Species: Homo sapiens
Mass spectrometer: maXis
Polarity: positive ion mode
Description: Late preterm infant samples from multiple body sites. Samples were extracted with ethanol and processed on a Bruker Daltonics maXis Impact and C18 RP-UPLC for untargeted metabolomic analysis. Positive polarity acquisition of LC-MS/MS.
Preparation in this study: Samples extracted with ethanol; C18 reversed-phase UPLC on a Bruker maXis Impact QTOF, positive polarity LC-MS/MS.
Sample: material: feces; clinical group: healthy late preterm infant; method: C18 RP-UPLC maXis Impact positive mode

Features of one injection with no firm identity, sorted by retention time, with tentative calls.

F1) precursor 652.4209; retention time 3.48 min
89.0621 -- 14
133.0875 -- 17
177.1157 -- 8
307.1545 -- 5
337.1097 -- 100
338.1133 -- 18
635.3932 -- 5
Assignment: Ion formula probably C28H62NO15+.

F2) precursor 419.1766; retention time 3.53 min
145.0666 -- 31 (C10H9O+)
159.0840 -- 7
167.0726 -- 64 (C9H11O3+)
173.0621 -- 100 (C11H9O2+)
174.0656 -- 11
187.0774 -- 11 (C12H11O2+)
190.0658 -- 32
191.0711 -- 8
202.0658 -- 7
203.0713 -- 17 (C12H11O3+)
205.0885 -- 92 (C12H13O3+)
206.0912 -- 9
217.0888 -- 68 (C13H13O3+)
218.0922 -- 10
223.0995 -- 6 (C12H15O4+ (C10H12O4 lost))
233.0809 -- 8 (C13H13O4+ (C9H14O4 lost))
235.0988 -- 11 (C13H15O4+ (C9H12O4 lost))
245.0721 -- 13
246.0746 -- 9
247.0989 -- 10 (C14H15O4+ (C8H12O4 lost))
251.0890 -- 6
263.0831 -- 12
264.0861 -- 12
315.0909 -- 30 (C17H15O6+ (C5H12O2 lost))
316.0931 -- 6
330.1150 -- 23
351.1258 -- 6 (C21H19O5+ (CH8O3 lost))
383.1659 -- 19
Assignment: Likely syringaresinol, COc1cc(C2OCC3C(c4cc(OC)c(O)c(OC)c4)OCC23)cc(OC)c1O (C22H26O8, [M+H]+). Class: Furanoid lignans. (p = 0.71).
Ranked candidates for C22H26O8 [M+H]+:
0.71 syringaresinol, COc1cc(C2OCC3C(c4cc(OC)c(O)c(OC)c4)OCC23)cc(OC)c1O
0.05 COc1cc(O)cc(OC)c1C1OCC2C(c3c(OC)cc(O)cc3OC)OCC12
0.24 not listed

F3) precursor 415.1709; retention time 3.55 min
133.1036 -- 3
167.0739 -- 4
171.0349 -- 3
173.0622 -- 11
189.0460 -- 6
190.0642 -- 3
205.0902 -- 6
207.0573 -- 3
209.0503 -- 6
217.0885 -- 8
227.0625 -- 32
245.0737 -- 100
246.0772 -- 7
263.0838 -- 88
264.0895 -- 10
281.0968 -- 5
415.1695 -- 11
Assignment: Tentative formulas, best first: C22H27N2O4S+, score 0.39.

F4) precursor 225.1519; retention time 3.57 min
79.0565 -- 10
91.0573 -- 9
95.0523 -- 11
95.0881 -- 12
97.0666 -- 17 (C6H9O+ (C7H12O2 lost))
98.9773 -- 12
99.0455 -- 18 (C5H7O2+ (C8H14O lost))
105.0448 -- 9
105.0725 -- 14
107.0882 -- 20
109.0646 -- 9 (C7H9O+ (C6H12O2 lost))
109.1031 -- 15 (C8H13+ (C5H8O3 lost))
119.0870 -- 9 (C9H11+ (C4H10O3 lost))
121.0671 -- 16 (C8H9O+ (C5H12O2 lost))
121.1022 -- 7 (C9H13+ (C4H8O3 lost))
123.0817 -- 32 (C8H11O+ (C5H10O2 lost))
127.0791 -- 7
131.0877 -- 8 (C10H11+ (C3H10O3 lost))
133.1040 -- 9
135.0819 -- 18 (C9H11O+ (C4H10O2 lost))
137.0981 -- 24 (C9H13O+ (C4H8O2 lost))
147.1178 -- 6 (C11H15+ (C2H6O3 lost))
149.0981 -- 28 (C10H13O+ (C3H8O2 lost))
150.1074 -- 11
151.1121 -- 8 (C10H15O+ (C3H6O2 lost))
189.1335 -- 9
207.1409 -- 100 (C13H19O2+ (H2O lost))
208.1431 -- 11
Assignment: Ion C13H21O3+, likely [M+H]+ of C13H20O3; structure open. A better scan would help confirm this. (p = 0.85)

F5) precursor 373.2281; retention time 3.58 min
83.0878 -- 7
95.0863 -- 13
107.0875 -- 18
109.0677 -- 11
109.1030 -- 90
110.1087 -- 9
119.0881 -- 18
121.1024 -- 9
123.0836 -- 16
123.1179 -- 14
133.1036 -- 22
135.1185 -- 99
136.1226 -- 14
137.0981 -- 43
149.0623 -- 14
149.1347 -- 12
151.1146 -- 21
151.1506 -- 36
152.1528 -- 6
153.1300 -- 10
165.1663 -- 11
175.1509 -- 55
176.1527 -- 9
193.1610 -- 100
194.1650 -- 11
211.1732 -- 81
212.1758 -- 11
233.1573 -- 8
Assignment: Losses from the precursor: C6H10O5 to 211.1732. By mass alone: 165.1663 C12H21+, 151.1506 C11H19+, 149.1347 C11H17+, 135.1185 C10H15+, 123.1179 C9H15+, 121.1024 C9H13+, 109.1030 C8H13+, 107.0875 C8H11+, 83.0878 C6H11+.

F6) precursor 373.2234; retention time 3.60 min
83.0516 -- 9
89.0622 -- 31
95.0868 -- 16 (C7H11+)
107.0885 -- 23
109.0665 -- 9 (C7H9O+)
109.1040 -- 80
119.0873 -- 17 (C9H11+)
121.1027 -- 13 (C9H13+)
123.0831 -- 12
133.0884 -- 16 (C6H13O3+)
133.1020 -- 17 (C10H13+)
135.0830 -- 9
135.1191 -- 100 (C10H15+)
136.1219 -- 8
137.0979 -- 44 (C9H13O+)
139.1138 -- 11 (C9H15O+)
149.0622 -- 29
151.1137 -- 21 (C10H15O+)
151.1496 -- 23 (C11H19+)
153.0921 -- 8 (C9H13O2+)
163.1130 -- 8 (C11H15O+)
165.1655 -- 15 (C12H21+)
175.1502 -- 49 (C13H19+ (C6H14O7 lost))
176.1575 -- 10
193.1614 -- 91 (C13H21O+ (C6H12O6 lost))
194.1646 -- 12
211.1720 -- 79 (C13H23O2+ (C6H10O5 lost))
233.1551 -- 8
Assignment: Ion C19H33O7+, likely [M+H]+ of C19H32O7; structure open. Class: Fatty Acyls. (p = 0.95).
Ranked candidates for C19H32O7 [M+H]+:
0.12 CC1=CC(=O)CC(C)(C)C1CCC(C)OC1OC(CO)C(O)C(O)C1O
0.88 not listed

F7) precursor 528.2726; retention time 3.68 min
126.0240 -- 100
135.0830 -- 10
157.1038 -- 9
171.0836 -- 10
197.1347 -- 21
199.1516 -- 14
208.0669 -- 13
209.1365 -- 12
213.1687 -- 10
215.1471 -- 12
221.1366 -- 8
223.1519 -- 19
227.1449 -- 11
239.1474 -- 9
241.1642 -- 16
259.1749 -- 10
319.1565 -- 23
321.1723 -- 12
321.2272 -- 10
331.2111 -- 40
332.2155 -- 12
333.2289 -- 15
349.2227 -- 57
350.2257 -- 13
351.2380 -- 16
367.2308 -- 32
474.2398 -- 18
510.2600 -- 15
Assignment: Tentative formulas, best first: C25H42N3O7S+, score 0.09. Losses from the precursor: H2O to 510.2600, 3 H2O to 474.2398.

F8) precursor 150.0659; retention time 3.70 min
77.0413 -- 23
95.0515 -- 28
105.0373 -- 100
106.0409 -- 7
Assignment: Ion C7H8N3O+, likely [M+H]+ of C7H7N3O; structure open. Some main peaks are unassigned, so the spectrum may be mixed.

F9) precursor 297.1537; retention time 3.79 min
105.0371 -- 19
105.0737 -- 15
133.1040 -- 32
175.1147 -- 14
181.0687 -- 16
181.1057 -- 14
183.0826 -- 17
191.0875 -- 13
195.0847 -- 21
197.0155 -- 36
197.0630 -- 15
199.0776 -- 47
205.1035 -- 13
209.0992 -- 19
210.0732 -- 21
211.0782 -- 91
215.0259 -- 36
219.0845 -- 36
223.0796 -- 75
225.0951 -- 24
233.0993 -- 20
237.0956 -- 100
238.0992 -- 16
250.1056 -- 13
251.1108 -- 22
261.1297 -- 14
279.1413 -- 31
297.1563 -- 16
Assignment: Reads as metal adduct ion. (p = 0.77)

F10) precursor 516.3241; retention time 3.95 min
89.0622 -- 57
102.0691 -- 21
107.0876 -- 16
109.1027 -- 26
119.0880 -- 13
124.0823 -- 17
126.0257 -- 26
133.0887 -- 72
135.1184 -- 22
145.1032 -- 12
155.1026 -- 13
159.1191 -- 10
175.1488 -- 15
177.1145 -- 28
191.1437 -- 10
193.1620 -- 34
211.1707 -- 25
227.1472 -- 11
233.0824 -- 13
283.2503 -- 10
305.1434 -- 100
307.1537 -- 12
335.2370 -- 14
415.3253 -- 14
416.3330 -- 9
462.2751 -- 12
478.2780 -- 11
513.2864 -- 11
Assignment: Ion formula probably C26H46NO9+. A better scan would help confirm this.

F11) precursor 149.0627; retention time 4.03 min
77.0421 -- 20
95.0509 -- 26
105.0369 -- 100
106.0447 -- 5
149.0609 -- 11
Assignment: Tentative formulas, best first: C6H13O2S+, score 0.60. Assuming C6H13O2S+: peaks explained: 105.0369 C4H9OS+, 95.0509 C6H7O+, 77.0421 C3H9S+.

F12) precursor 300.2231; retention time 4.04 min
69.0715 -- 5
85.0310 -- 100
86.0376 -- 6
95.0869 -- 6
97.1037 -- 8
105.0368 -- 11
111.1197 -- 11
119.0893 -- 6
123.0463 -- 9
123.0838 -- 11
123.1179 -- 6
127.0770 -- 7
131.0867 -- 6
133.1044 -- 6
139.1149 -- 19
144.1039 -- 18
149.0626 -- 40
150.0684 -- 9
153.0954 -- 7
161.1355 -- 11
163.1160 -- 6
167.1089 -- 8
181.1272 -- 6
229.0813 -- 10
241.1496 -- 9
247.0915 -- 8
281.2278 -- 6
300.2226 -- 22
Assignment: By mass alone: 123.1179 C9H15+, 95.0869 C7H11+, 69.0715 C5H9+.

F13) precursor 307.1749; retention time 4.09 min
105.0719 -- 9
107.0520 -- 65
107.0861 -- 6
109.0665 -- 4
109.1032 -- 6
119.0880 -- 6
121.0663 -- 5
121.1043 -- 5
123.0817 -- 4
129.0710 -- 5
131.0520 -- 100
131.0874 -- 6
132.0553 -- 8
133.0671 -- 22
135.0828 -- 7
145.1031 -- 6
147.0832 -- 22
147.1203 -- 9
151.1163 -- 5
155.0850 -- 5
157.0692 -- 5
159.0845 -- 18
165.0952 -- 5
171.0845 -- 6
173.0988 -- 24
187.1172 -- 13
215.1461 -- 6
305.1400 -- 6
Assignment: Ion formula probably C14H27O7+. May be an in-source fragment. Some main peaks are unassigned, so the spectrum may be mixed.

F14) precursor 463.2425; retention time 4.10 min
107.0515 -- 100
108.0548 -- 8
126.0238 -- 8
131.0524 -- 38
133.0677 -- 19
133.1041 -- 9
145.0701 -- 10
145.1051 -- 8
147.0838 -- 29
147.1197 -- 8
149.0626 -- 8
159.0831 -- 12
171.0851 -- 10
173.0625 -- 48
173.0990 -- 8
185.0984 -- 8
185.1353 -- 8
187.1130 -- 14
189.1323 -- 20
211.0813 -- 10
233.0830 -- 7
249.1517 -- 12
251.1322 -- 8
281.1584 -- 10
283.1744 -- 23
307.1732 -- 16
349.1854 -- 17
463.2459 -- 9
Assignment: Tentative formulas, best first: C28H35N2O2S+, score 0.10.

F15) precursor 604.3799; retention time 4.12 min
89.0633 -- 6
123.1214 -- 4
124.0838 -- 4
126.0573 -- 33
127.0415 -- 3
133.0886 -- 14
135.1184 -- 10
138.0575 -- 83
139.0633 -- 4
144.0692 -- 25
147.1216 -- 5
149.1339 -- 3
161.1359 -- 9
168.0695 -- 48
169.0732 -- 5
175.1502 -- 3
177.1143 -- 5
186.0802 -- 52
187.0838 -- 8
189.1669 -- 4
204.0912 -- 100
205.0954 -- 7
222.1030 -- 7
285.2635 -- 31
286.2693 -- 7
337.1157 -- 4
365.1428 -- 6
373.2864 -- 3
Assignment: By mass alone: 135.1184 C10H15+, 126.0573 C6H8NO2+.

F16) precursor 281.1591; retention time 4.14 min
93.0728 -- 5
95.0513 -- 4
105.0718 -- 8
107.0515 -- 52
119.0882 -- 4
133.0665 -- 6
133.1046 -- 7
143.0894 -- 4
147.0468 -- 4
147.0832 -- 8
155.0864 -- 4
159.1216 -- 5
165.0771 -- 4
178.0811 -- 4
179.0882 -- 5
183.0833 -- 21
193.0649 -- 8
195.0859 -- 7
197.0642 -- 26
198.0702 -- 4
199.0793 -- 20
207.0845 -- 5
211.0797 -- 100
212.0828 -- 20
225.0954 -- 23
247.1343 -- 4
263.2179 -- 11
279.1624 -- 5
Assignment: Tentative formulas, best first: C16H25O2S+, score 0.49. Losses from the precursor: C4H8 to 225.0954.

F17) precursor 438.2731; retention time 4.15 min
107.0875 -- 15 (C8H11+)
119.0881 -- 17 (C6H15S+)
121.0685 -- 12 (C5H13OS+)
121.1037 -- 15
125.0975 -- 14 (C8H13O+)
131.0920 -- 20
133.1039 -- 21 (C7H17S+)
139.0775 -- 12 (C8H11O2+)
145.1035 -- 22
147.1178 -- 15 (C11H15+)
149.0634 -- 15 (C6H13O2S+)
149.1336 -- 18 (C11H17+)
157.1062 -- 11 (C9H17S+)
159.1227 -- 17 (C9H19S+)
173.0959 -- 12 (C12H13O+)
173.1339 -- 17 (C13H17+)
185.1361 -- 15 (C11H21S+)
213.1703 -- 14 (C13H25S+)
233.0835 -- 20
245.1497 -- 11
277.1072 -- 12
281.2318 -- 64 (C18H33S+ (C6H7NO4 lost))
282.2338 -- 16
299.2496 -- 23
419.2380 -- 15
420.2640 -- 15
435.2415 -- 100
436.2481 -- 38
Assignment: Ion C24H40NO4S+, likely [M+H]+ of C24H39NO4S; structure open. A better scan would help confirm this. (p = 0.80)

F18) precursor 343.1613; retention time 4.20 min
93.0742 -- 5
105.0358 -- 100
105.0722 -- 4
106.0393 -- 5
107.0889 -- 4 (C5H12FO+)
109.0686 -- 4
121.1021 -- 4
131.0898 -- 4
135.0858 -- 7
137.0997 -- 4
141.0934 -- 4
145.1026 -- 5
147.0829 -- 4
147.1167 -- 4
149.1008 -- 5
149.1355 -- 4
151.0783 -- 5
153.0585 -- 4 (C6H6FN4+ (C12H14O2 lost))
155.1104 -- 6
157.1000 -- 6 (C12H13+ (C6H7FN4O2 lost))
163.0794 -- 80
163.1155 -- 5
164.0818 -- 13
177.0972 -- 4
181.0533 -- 21
221.1290 -- 6 (C12H17N2O2+ (C6H3FN2 lost))
233.1606 -- 4
247.0907 -- 6 (C13H12FN2O2+ (C5H8N2 lost))
Assignment: Ion formula probably C18H20FN4O2+. A better scan would help confirm this. (p = 0.60)

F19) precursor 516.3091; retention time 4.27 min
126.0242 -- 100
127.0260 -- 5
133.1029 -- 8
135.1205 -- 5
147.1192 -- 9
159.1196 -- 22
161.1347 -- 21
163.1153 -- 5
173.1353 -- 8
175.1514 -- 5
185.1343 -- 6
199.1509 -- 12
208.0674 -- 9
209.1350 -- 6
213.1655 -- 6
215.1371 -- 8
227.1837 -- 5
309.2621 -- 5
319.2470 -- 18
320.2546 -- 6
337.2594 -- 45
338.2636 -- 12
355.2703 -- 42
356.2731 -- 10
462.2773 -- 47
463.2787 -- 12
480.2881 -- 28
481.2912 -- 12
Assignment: Losses from the precursor: 2 H2O to 480.2881, 3 H2O to 462.2773.
